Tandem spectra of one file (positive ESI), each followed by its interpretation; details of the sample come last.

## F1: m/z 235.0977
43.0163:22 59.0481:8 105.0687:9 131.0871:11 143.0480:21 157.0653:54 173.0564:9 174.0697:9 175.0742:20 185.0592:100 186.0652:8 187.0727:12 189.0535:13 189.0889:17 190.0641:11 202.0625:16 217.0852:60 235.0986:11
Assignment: Ion C13H15O4+, likely [M+H]+ of C13H14O4; structure open. (p = 0.76). Eluted at 4.2 min.
Peak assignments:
- 217.0852 C13H13O3+ loss of H2O
- 189.0889 C12H13O2+ loss of CH2O2
- 189.0535 C11H9O3+ loss of C2H6O
- 185.0592 C12H9O2+ loss of CH6O2
- 175.0742 C11H11O2+ loss of C2H4O2
- 143.0480 C10H7O+ loss of C3H8O3
- 105.0687 C8H9+
- 59.0481 C3H7O+

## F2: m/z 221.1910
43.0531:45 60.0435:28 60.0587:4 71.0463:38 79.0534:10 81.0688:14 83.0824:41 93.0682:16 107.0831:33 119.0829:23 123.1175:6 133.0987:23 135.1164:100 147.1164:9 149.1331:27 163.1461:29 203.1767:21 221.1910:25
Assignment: The ion is C15H25O+. Eluted at 4.3 min.

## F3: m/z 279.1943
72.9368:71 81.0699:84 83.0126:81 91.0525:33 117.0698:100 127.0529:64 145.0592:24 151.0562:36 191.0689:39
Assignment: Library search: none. No formula scored well. Small ions: 117.0698 C9H9+, 83.0126 C4H3O2+, 81.0699 C6H9+. Eluted at 4.3 min.

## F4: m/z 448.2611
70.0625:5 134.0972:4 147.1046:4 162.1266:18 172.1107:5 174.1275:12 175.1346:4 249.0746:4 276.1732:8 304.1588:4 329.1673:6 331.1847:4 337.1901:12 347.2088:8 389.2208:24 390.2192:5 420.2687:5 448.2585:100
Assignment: Ion C27H34N3O3+, likely [M+H]+ of C27H33N3O3; structure open. A better scan would help confirm this. (p = 0.89). Eluted at 4.3 min.
Peak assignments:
- 448.2585 C27H34N3O3+ precursor
- 389.2208 C25H29N2O2+ loss of C2H5NO
- 347.2088 C23H27N2O+
- 337.1901 C21H25N2O2+
- 276.1732 C20H22N+
- 175.1346 C12H17N+•
- 174.1275 C12H16N+
- 172.1107 C12H14N+
- 162.1266 C11H16N+

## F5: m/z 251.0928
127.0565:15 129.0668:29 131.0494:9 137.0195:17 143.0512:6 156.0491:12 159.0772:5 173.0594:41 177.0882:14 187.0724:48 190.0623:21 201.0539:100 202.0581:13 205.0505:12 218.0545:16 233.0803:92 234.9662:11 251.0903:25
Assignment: Tentative composition C13H15O5+. (p = 0.88). Eluted at 4.3 min.
Peak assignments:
- 251.0903 C13H15O5+ precursor
- 233.0803 C13H13O4+ loss of H2O
- 201.0539 C12H9O3+ loss of CH6O2
- 190.0623 C11H10O3+•
- 173.0594 C11H9O2+ loss of C2H6O3

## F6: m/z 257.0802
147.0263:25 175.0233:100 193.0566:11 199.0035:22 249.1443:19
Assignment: The ion is C13H14NaO4+. Another ion of the same compound would help confirm this. Some main peaks are unassigned, so the spectrum may be mixed. Eluted at 4.2 min.

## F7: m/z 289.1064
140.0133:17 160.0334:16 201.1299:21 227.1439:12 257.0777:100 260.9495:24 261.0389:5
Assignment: Tentative composition C14H18NaO5+. (p = 0.51). Eluted at 4.2 min.
Peak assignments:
- 257.0777 C13H14NaO4+ loss of CH4O

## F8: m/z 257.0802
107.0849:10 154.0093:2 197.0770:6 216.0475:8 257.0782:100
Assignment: Tentative composition C13H14NaO4+. Another ion of the same compound would help confirm this. Eluted at 4.2 min.

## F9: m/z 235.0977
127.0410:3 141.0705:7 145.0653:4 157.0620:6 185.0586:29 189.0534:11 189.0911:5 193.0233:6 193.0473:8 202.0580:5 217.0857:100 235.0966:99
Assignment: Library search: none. Formula candidates: C13H15O4+ (score 0.96, explains 53%). Top candidate: [M+H]+ of C13H14O4. Assuming C13H15O4+: fragments: 217.0857 C13H13O3+, 193.0473 C10H9O4+, 189.0534 C11H9O3+, 185.0586 C12H9O2+. Precursor loses C2H6O to 189.0534. Eluted at 4.2 min.

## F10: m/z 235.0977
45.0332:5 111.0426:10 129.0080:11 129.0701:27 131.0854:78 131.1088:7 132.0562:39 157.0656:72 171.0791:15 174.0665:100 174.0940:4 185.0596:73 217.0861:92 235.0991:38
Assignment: Ion C13H15O4+, likely [M+H]+ of C13H14O4; structure open. Eluted at 4.2 min.

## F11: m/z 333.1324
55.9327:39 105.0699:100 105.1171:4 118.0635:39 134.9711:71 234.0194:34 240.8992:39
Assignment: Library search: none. No formula scored well. Small ions: 118.0635 C8H8N+, 105.0699 C8H9+. Eluted at 4.3 min.

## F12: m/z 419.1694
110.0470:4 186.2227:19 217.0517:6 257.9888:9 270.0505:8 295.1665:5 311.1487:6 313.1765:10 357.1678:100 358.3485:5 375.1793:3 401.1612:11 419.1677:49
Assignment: Tentative composition C20H28NaO8+. A better scan would help confirm this. Eluted at 4.2 min.

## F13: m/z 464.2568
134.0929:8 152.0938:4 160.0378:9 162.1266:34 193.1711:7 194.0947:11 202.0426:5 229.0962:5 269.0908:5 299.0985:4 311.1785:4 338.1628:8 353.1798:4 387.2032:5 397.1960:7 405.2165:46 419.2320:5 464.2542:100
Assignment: Tentative composition C27H34N3O4+. (p = 0.59). Eluted at 4.3 min.
Ranked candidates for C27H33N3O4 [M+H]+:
- Paraherquamide b, CN1C(=O)C23CCCN2CC12CC1(C(=O)Nc4c1ccc1c4OC=CC(C)(C)O1)C(C)(C)C2C3 0.38
- something else 0.62
Peak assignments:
- 464.2542 C27H34N3O4+ precursor
- 419.2320 C26H31N2O3+ loss of CH3NO
- 405.2165 C25H29N2O3+ loss of C2H5NO
- 397.1960 C22H27N3O4+•
- 387.2032 C25H27N2O2+ loss of C2H7NO2
- 338.1628 C25H22O+•
- 311.1785 C24H23+
- 269.0908 C15H13N2O3+
- 229.0962 C13H13N2O2+
- 194.0947 C14H12N+
- 162.1266 C11H16N+
- 160.0378 C9H6NO2+

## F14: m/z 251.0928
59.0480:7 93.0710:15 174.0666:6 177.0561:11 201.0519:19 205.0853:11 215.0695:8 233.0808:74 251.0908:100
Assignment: Tentatively Citrinin, CC1=C2C(=COC(C)C2C)C(=O)C(C(=O)O)=C1O (C13H14O5, [M+H]+). Eluted at 4.3 min.

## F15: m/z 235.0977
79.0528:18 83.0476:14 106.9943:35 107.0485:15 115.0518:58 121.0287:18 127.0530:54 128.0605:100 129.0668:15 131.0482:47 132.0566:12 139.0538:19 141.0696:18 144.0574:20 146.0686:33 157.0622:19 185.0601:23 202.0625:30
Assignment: Ion C13H15O4+, likely [M+H]+ of C13H14O4; structure open. A better scan would help confirm this. (p = 0.75). Eluted at 4.2 min.
Peak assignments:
- 141.0696 C11H9+ loss of C2H6O4
- 139.0538 C11H7+ loss of C2H8O4
- 132.0566 C9H8O+•
- 131.0482 C9H7O+
- 128.0605 C10H8+•
- 127.0530 C10H7+
- 107.0485 C7H7O+
- 79.0528 C6H7+

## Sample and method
Species: Aspergillus parvulus
Acquired on: 6545 Q-TOF LC/MS
This injection: medium: malt extract autolysate agar; strain: IBT 22039; setting: agar plate screening
Data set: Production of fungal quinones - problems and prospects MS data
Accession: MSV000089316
